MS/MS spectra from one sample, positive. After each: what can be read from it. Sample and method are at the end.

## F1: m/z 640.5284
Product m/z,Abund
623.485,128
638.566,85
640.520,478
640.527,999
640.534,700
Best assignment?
Likely inorganic or metal-containing ion. (p = 0.65). RT = 16.2 min

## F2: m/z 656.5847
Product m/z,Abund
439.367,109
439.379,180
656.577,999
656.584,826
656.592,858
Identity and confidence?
Composition C39H78NO6+; not identified further. RT = 14.5 min

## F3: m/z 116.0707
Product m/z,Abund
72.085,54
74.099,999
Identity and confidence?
Best ion formula, uncertain: C5H10NO2+. RT = 16.4 min

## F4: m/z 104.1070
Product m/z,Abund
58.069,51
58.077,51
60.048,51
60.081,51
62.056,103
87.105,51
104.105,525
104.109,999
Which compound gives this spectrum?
Best ion formula, uncertain: C5H14NO+. RT = 3.7 min

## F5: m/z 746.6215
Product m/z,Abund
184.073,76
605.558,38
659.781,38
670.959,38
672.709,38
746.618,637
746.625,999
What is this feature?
Best ion formula, uncertain: C41H85N3O6P+. RT = 11.5 min

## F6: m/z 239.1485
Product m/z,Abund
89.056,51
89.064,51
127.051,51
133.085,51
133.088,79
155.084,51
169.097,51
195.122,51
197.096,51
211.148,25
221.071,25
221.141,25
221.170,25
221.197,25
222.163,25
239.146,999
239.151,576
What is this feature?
Best ion formula, uncertain: C10H23O6+. RT = 0.1 min

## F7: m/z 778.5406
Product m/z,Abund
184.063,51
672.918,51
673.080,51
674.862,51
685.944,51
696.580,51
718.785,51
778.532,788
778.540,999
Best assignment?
Best ion formula, uncertain: C44H77NO8P+. Another ion of the same compound would help confirm this. RT = 6.6 min

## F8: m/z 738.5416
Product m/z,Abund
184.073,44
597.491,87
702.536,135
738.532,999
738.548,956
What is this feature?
Best ion formula, uncertain: C42H77NO7P+. RT = 7.6 min

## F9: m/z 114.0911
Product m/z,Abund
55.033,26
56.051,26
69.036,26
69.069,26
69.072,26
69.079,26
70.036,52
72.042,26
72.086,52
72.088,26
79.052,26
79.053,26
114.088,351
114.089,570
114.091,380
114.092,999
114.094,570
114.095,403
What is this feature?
Ion C6H12NO+, likely [M+H]+ of C6H11NO; structure open. RT = 2.8 min

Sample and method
Organism or sample type: Homo sapiens
Preparation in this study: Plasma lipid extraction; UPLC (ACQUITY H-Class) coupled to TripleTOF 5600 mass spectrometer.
Run details: material: plasma
Project: Comparable plasma lipid changes in patients with high-grade cervical intraepithelial neoplasia and patients with cervical cancer
